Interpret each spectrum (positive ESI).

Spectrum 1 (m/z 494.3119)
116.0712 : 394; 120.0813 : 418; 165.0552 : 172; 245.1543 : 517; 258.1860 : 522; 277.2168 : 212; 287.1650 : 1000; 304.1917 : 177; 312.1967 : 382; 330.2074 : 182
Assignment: Ion C27H44NO7+, likely [M+H]+ of C27H43NO7; structure open. Confidence 0.86. Retention 11.7 min.
Peak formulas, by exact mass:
- 330.2074 C20H28NO3+
- 304.1917 C18H26NO3+
- 287.1650 C18H23O3+
- 277.2168 C18H29O2+
- 258.1860 C17H24NO+
- 245.1543 C16H21O2+
- 165.0552 C9H9O3+
- 120.0813 C8H10N+
- 116.0712 C5H10NO2+

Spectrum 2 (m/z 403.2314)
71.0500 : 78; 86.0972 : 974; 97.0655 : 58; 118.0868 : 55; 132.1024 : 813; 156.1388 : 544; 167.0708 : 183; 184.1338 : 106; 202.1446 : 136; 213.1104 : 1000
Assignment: By mass alone: 118.0868 C5H12NO2+, 97.0655 C6H9O+, 86.0972 C5H12N+, 71.0500 C4H7O+. Possible markers: 86.0972 (leucine or isoleucine immonium). Retention 11.7 min.

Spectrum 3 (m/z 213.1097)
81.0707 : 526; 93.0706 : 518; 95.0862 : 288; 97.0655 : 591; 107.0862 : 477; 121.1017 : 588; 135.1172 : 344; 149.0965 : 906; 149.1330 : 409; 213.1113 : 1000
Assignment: Unknown. Retention 11.7 min.

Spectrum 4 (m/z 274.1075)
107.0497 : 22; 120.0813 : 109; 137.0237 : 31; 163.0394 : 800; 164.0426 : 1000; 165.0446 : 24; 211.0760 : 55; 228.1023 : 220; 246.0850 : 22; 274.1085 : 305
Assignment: Ion C15H16NO4+, likely [M+H]+ of C15H15NO4; structure open. A better scan would help confirm this. Confidence 0.71. Retention 11.7 min.
Peak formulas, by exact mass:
- 274.1085 C15H16NO4+ precursor
- 228.1023 C14H14NO2+ (loss of CH2O2)
- 211.0760 C14H11O2+ (loss of CH5NO2)
- 163.0394 C9H7O3+
- 120.0813 C8H10N+

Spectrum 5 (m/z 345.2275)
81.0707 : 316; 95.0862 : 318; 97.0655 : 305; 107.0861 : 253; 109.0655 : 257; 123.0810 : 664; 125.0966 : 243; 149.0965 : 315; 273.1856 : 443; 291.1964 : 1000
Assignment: Tentatively delta14-9-PhytoF, CCC(O)C=CC(O)C1CC(O)C(CCCCCCCC(=O)O)O1 or a related isomer (C18H32O6, [M+H]+). Confidence 0.51. Retention 11.7 min.
Peak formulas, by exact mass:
- 291.1964 C18H27O3+ (loss of 3 H2O)
- 273.1856 C18H25O2+ (loss of H8O4)
- 149.0965 C10H13O+
- 125.0966 C8H13O+
- 123.0810 C8H11O+
- 109.0655 C7H9O+
- 107.0861 C8H11+
- 97.0655 C6H9O+
- 95.0862 C7H11+
- 81.0707 C6H9+
Structure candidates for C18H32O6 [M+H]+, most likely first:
- delta14-9-PhytoF, CCC(O)C=CC(O)C1CC(O)C(CCCCCCCC(=O)O)O1: 11%
- delta14-10-PhytoF, CCC(O)C=CC1OC(C(O)CCCCCCCC(=O)O)CC1O: 5%
- FA 18:2+4O, CCC(O)C1CC(O)C(C=CC(O)CCCCCCCC(=O)O)O1: 5%
- something else: 79%

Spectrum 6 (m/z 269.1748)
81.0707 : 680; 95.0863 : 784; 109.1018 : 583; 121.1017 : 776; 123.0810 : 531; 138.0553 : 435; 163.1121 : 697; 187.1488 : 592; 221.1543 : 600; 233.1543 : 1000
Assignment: Precursor loses 2 H2O to 233.1543. By mass alone: 121.1017 C9H13+, 109.1018 C8H13+, 95.0863 C7H11+, 81.0707 C6H9+. Retention 11.7 min.

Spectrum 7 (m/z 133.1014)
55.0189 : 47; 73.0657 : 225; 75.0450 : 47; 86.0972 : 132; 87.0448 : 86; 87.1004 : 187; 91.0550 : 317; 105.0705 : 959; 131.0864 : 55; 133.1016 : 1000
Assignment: Precursor loses C2H4 to 105.0705, C3H6 to 91.0550. By mass alone: 131.0864 C10H11+, 105.0705 C8H9+, 91.0550 C7H7+. Possible markers: 91.0550 (benzyl or tropylium). Retention 11.7 min.

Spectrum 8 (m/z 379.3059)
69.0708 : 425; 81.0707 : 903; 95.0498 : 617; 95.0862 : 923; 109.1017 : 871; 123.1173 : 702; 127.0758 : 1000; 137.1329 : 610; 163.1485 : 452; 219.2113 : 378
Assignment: Best ion formula, uncertain: C20H43O6+. This ion alone may not settle the call. Confidence 0.82. Retention 11.7 min.
Peak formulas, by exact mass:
- 163.1485 C12H19+
- 137.1329 C10H17+
- 127.0758 C7H11O2+
- 123.1173 C9H15+
- 109.1017 C8H13+
- 95.0862 C7H11+
- 95.0498 C6H7O+
- 81.0707 C6H9+
- 69.0708 C5H9+

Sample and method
Organism: Mus musculus
MS platform: Q-Exactive
Study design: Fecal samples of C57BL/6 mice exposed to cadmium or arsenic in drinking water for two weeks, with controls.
Medium: drinking water
Time: 2 weeks exposure
Method: nanoLC Q-Exactive positive DDA
Material: feces
Strain: C57BL/6
Project: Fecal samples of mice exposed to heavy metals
